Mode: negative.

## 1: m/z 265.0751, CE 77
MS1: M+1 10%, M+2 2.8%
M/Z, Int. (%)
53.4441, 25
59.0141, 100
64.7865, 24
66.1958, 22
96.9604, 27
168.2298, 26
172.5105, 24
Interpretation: Ion C10H17O6S-, likely [M-H]- of C10H18O6S; structure open. This scan alone may not settle the call. Confidence 0.73. tR 1075 s.
Peaks:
59.0141 C2H3O2-
96.9604 HO4S-

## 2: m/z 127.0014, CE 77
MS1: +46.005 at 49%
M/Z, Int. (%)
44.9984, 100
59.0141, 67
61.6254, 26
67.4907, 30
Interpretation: Probably not a sample metabolite as such: salt cluster ion, C3H4O4Na-. Confidence 0.97. tR 1076 s.

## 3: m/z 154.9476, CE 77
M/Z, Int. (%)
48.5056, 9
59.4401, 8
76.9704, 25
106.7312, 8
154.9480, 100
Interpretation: Ion formula probably C2H3O4S2-. This scan alone may not settle the call. Confidence 0.86. The spectrum may be mixed. tR 1076 s.
Peaks:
76.9704 CHO2S- (loss of CH2O2S)
154.9480 C2H3O4S2- precursor

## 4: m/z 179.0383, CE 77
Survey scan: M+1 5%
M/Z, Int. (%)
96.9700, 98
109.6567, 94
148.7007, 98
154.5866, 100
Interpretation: Ion formula probably C6H11O4S-. Another ion of the same compound would help confirm this. Much of the strong signal is not assigned to this ion. tR 1076 s.

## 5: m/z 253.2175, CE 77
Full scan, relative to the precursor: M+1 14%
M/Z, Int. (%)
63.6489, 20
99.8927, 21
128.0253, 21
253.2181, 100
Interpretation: Ion formula C16H29O2-; adduct and structure open. This scan alone may not settle the call. tR 1076 s.

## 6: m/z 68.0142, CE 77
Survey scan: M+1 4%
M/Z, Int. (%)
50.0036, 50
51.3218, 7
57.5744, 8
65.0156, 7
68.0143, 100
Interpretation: Ion C3H2NO-, likely [M-H]- of C3H3NO; structure open. This scan alone may not settle the call. Confidence 0.85. tR 1077 s.
Peaks:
50.0036 C3N- (loss of H2O)
68.0143 C3H2NO- precursor

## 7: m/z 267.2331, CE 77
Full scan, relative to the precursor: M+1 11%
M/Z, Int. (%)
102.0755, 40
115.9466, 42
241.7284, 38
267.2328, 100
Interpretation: Ion formula probably C17H31O2-. Much of the strong signal is not assigned to this ion. tR 1077 s.

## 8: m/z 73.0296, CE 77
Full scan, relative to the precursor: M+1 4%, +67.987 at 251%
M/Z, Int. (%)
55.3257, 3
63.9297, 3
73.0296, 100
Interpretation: Ion formula probably C3H5O2-. This scan alone may not settle the call. tR 1077 s.

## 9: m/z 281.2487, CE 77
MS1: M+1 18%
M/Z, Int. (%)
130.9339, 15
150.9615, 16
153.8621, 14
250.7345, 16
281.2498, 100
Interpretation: Ion formula C18H33O2-; adduct and structure open. tR 1077 s.

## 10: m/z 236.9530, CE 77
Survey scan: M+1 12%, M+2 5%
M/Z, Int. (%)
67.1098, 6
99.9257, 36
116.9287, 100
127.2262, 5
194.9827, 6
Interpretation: Reads as inorganic or metal-containing ion. This scan alone may not settle the call. Confidence 0.78. tR 1078 s.

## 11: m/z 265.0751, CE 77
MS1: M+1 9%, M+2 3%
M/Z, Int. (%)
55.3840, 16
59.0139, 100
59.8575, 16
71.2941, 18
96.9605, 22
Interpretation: Ion C10H17O6S-, likely [M-H]- of C10H18O6S; structure open. This scan alone may not settle the call. Confidence 0.73. tR 1078 s.
Peaks:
59.0139 C2H3O2-
96.9605 HO4S-

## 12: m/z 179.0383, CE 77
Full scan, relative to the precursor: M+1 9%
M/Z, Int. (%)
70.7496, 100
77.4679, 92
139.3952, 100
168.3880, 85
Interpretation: Ion formula probably C6H11O4S-. This scan alone may not settle the call. Much of the strong signal is not assigned to this ion. tR 1080 s.

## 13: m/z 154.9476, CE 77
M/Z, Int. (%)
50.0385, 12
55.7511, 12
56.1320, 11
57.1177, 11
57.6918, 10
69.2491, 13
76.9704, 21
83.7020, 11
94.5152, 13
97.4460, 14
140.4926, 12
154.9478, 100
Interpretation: Ion formula probably C2H3O4S2-. This scan alone may not settle the call. The spectrum may be mixed. tR 1080 s.

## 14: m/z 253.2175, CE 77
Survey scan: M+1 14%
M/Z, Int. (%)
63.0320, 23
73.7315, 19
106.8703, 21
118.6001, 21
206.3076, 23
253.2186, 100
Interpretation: Ion formula C16H29O2-; adduct and structure open. This scan alone may not settle the call. Much of the strong signal is not assigned to this ion. tR 1080 s.

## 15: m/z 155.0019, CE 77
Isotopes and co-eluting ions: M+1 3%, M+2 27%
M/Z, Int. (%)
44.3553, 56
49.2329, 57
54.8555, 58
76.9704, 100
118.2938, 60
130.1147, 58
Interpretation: Ion formula C3H7O5S-; adduct and structure open. This scan alone may not settle the call. tR 1080 s.

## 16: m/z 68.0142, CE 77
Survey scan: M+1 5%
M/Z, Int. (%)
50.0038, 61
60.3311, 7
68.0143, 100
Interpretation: Ion C3H2NO-, likely [M-H]- of C3H3NO; structure open. This scan alone may not settle the call. Confidence 0.83. tR 1081 s.
Peaks:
50.0038 C3N- (loss of H2O)
68.0143 C3H2NO- precursor

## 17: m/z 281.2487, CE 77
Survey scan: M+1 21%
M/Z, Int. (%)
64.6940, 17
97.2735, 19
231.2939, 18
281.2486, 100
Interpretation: Ion formula C18H33O2-; adduct and structure open. This scan alone may not settle the call. tR 1081 s.

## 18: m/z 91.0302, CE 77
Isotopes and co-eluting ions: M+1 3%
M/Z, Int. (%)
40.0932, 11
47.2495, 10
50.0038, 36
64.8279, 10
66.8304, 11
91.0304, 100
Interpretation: Ion formula C5H3N2-; adduct and structure open. This scan alone may not settle the call. tR 1081 s.

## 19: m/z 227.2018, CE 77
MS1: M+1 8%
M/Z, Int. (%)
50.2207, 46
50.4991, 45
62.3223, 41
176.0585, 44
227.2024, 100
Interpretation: Ion formula C14H27O2-; adduct and structure open. This scan alone may not settle the call. Much of the strong signal is not assigned to this ion. tR 1081 s.

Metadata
MS platform: Thermo Orbitrap Exploris 240
Preparation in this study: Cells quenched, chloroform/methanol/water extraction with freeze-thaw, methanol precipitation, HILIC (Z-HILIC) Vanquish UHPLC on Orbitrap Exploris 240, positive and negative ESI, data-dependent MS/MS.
Run type: pooled QC
Run details: material: Bacterial cells
Title: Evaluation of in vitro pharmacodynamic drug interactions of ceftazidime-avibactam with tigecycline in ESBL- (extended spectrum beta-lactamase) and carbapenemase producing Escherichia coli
